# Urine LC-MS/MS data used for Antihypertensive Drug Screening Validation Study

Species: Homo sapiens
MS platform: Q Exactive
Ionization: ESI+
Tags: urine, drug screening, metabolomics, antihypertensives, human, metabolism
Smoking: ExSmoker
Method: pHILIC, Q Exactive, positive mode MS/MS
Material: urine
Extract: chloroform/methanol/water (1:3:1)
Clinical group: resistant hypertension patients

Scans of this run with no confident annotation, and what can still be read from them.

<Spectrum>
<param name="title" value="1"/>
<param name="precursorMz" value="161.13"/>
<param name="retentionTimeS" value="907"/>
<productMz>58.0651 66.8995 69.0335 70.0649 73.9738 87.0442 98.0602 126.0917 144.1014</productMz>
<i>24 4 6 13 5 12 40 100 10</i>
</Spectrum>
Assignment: By mass alone: 87.0442 C4H7O2+, 70.0649 C4H8N+, 58.0651 C3H8N+.

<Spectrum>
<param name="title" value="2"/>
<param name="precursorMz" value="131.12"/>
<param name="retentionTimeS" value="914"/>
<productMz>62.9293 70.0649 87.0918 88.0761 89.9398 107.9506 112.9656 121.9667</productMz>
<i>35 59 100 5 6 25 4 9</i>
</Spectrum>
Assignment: By mass alone: 87.0918 C4H11N2+.

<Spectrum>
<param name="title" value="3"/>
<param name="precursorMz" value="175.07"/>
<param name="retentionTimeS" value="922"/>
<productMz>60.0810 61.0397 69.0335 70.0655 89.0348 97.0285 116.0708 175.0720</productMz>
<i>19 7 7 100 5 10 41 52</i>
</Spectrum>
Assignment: By mass alone: 116.0708 C5H10NO2+, 97.0285 C5H5O2+, 70.0655 C4H8N+, 69.0335 C4H5O+, 60.0810 C3H10N+. Commonly read as 70.0655 (proline immonium), though other structures fit.

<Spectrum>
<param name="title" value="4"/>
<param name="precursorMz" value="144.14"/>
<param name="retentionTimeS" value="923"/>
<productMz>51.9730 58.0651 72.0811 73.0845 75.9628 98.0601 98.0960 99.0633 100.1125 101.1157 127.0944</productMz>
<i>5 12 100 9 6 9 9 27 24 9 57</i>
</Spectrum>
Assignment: By mass alone: 100.1125 C6H14N+, 72.0811 C4H10N+, 58.0651 C3H8N+.

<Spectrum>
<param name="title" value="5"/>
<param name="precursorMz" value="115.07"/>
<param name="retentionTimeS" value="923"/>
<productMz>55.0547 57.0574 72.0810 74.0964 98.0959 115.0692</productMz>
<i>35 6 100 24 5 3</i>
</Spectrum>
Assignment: Unknown.

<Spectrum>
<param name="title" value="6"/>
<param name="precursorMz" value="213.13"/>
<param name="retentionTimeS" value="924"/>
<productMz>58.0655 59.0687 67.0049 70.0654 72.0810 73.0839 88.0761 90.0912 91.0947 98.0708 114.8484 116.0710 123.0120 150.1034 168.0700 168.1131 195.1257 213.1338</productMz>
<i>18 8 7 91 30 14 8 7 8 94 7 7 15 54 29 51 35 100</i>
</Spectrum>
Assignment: Unassigned.

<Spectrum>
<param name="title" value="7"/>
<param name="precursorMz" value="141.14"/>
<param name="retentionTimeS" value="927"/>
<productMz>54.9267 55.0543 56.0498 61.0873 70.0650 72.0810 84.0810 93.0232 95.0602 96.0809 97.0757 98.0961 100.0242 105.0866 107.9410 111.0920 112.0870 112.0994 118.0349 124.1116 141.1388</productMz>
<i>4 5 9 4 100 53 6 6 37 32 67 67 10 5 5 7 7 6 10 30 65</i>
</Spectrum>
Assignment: By mass alone: 98.0961 C6H12N+, 97.0757 C5H9N2+, 96.0809 C6H10N+, 72.0810 C4H10N+, 70.0650 C4H8N+. Commonly read as 70.0650 (proline immonium), though other structures fit.

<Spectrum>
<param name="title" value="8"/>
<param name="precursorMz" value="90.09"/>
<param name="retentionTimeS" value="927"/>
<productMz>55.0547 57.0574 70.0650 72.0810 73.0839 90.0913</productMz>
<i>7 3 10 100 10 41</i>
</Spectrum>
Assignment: By mass alone: 72.0810 C4H10N+.

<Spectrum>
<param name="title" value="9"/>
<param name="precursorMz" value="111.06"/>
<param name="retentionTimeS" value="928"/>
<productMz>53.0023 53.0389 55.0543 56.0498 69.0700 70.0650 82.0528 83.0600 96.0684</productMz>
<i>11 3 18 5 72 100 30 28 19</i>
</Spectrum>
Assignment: Unknown.

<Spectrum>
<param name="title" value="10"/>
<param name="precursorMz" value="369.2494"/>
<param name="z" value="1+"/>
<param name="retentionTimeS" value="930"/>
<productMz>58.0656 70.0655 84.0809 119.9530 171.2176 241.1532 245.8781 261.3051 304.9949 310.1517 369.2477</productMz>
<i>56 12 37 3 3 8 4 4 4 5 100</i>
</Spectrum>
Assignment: By mass alone: 84.0809 C5H10N+, 70.0655 C4H8N+, 58.0656 C3H8N+. Commonly read as 84.0809 (lysine or pipecolate immonium), 70.0655 (proline immonium), though other structures fit.

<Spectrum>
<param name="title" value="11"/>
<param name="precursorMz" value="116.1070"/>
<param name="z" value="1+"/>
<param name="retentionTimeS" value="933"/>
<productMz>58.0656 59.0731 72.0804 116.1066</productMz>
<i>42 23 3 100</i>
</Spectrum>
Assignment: By mass alone: 72.0804 C4H10N+, 58.0656 C3H8N+.

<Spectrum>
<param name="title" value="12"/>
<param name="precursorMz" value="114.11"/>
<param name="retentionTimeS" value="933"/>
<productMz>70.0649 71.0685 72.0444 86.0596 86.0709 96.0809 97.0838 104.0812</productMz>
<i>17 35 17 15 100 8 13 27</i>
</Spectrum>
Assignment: No confident match or formula.

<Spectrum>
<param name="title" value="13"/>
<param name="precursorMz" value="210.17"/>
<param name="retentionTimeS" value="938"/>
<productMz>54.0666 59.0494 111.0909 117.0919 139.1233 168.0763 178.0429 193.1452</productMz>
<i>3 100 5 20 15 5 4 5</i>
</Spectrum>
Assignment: By mass alone: 139.1233 C8H15N2+.

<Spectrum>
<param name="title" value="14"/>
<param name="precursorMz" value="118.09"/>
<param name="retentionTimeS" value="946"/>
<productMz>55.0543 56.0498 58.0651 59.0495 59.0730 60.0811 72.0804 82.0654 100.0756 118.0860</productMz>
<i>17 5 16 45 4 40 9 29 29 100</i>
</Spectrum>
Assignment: Unassigned.

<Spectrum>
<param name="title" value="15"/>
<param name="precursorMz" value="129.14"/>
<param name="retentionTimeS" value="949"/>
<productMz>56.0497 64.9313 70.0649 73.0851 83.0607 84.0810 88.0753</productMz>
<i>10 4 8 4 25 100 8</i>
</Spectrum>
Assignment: By mass alone: 84.0810 C5H10N+, 70.0649 C4H8N+, 56.0497 C3H6N+. Commonly read as 84.0810 (lysine or pipecolate immonium), though other structures fit.

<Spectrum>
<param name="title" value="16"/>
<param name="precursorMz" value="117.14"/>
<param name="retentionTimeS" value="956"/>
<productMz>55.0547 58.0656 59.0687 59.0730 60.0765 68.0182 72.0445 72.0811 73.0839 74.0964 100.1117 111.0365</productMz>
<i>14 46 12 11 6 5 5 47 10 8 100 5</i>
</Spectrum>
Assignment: By mass alone: 100.1117 C6H14N+, 74.0964 C4H12N+, 72.0811 C4H10N+, 58.0656 C3H8N+.

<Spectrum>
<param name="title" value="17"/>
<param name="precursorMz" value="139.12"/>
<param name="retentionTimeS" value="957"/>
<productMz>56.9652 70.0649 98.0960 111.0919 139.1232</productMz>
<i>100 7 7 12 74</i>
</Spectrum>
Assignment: No confident match or formula.

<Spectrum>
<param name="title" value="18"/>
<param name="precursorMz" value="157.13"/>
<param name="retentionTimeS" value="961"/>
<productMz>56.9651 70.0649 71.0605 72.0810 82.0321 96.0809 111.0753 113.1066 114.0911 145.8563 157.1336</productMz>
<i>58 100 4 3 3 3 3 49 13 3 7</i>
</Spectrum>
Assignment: Unassigned.

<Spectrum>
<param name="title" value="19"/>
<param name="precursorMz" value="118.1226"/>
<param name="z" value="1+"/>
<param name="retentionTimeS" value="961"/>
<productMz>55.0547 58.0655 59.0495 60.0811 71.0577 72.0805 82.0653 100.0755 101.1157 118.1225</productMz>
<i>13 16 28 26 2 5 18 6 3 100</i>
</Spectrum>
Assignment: By mass alone: 72.0805 C4H10N+, 60.0811 C3H10N+, 59.0495 C3H7O+, 58.0655 C3H8N+.

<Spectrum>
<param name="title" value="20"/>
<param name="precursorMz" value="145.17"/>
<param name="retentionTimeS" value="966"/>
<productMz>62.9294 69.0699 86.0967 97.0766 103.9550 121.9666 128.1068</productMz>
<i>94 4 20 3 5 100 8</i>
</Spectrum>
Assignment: By mass alone: 86.0967 C5H12N+. Commonly read as 86.0967 (leucine or isoleucine immonium), though other structures fit.

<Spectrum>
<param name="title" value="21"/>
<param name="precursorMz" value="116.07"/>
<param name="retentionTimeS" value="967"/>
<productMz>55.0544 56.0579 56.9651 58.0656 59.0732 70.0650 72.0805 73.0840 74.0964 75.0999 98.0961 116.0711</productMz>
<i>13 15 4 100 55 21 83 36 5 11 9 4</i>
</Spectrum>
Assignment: By mass alone: 72.0805 C4H10N+, 70.0650 C4H8N+, 58.0656 C3H8N+, 55.0544 C4H7+. Commonly read as 70.0650 (proline immonium), though other structures fit.

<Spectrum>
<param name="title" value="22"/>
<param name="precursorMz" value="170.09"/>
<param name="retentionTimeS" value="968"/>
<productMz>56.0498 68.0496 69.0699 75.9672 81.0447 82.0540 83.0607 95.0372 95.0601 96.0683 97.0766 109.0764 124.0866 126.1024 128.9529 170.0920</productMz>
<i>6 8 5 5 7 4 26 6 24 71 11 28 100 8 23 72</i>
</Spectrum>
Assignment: By mass alone: 56.0498 C3H6N+.
